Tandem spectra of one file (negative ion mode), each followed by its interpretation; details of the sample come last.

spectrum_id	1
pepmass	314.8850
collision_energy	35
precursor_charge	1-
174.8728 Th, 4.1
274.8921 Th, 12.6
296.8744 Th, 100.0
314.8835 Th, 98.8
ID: Reads as inorganic or metal-containing ion. (p = 0.65). It comes off at 20.6 min.

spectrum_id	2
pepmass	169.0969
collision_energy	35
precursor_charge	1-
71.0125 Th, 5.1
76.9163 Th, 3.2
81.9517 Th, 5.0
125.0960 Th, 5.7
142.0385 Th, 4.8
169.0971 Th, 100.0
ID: Best ion formula, uncertain: C8H13N2O2-. The call may need more than this one scan. It comes off at 20.6 min.

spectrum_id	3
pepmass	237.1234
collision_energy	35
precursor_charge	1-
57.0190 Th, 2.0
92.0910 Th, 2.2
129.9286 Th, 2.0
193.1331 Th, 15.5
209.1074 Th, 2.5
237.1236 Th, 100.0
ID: Best ion formula, uncertain: C12H17N2O3-. This scan alone may not settle the call. It comes off at 20.2 min.

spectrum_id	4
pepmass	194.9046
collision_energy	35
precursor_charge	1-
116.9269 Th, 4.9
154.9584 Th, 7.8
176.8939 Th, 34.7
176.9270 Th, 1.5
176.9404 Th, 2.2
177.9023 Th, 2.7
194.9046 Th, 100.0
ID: Reads as inorganic or metal-containing ion. (p = 0.80). It comes off at 20.3 min.

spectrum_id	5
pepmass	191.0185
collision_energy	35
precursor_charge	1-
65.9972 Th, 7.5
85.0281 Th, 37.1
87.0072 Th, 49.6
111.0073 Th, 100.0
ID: The ion is C6H7O7-. This scan alone may not settle the call. The spectrum may be mixed. It comes off at 20.4 min.

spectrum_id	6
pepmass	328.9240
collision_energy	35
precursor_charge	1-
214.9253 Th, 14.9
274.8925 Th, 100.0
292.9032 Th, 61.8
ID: Reads as inorganic or metal-containing ion. (p = 0.80). It comes off at 20.8 min.

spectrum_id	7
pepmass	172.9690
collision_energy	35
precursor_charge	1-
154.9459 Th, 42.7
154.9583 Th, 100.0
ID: Reads as inorganic or metal-containing ion. (p = 0.80). It comes off at 20.4 min.

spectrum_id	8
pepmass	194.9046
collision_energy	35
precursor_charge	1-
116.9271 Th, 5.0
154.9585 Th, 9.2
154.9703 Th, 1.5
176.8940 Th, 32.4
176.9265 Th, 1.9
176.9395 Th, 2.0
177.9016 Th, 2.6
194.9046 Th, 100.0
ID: Reads as inorganic or metal-containing ion. (p = 0.80). It comes off at 20.8 min.

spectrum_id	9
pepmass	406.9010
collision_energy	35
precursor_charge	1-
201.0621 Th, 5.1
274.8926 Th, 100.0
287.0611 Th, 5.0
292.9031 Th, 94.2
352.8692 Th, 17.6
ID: Reads as inorganic or metal-containing ion. (p = 0.80). It comes off at 20.3 min.

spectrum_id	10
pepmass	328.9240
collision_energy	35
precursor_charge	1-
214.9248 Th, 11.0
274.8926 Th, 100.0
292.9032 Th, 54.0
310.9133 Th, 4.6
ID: Reads as inorganic or metal-containing ion. (p = 0.80). It comes off at 20.3 min.

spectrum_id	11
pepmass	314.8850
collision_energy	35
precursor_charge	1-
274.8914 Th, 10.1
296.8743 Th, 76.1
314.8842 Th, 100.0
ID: Reads as inorganic or metal-containing ion. (p = 0.65). It comes off at 20.2 min.

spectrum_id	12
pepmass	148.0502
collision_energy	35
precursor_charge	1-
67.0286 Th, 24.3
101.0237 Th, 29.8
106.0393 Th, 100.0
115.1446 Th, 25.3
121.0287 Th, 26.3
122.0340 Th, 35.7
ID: Neutral losses: C2H2O to 106.0393. Low-mass fragments fit 101.0237 C4H5O3-. Formula: undetermined. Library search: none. It comes off at 20.4 min.

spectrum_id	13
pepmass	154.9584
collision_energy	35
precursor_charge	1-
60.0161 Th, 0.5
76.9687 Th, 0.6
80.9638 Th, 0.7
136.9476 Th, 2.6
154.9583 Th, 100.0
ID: Reads as inorganic or metal-containing ion. This scan alone may not settle the call. (p = 0.78). It comes off at 20.7 min.

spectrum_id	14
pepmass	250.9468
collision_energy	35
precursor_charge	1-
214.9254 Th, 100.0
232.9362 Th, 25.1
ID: Reads as inorganic or metal-containing ion. (p = 0.80). It comes off at 20.6 min.

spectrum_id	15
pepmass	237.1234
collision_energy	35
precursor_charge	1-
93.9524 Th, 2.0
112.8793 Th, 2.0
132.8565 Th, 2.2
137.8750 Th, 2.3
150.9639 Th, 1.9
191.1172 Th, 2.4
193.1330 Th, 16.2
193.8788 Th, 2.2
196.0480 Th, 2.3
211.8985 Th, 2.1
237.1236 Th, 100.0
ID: Best ion formula, uncertain: C12H17N2O3-. It comes off at 20.6 min.

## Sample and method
Organism: Mus musculus
Instrument: Thermo Q Exactive Orbitrap
Material: placenta
Method: HILIC, polarity switching, 13C-glucose tracing
Genotype: wild type
This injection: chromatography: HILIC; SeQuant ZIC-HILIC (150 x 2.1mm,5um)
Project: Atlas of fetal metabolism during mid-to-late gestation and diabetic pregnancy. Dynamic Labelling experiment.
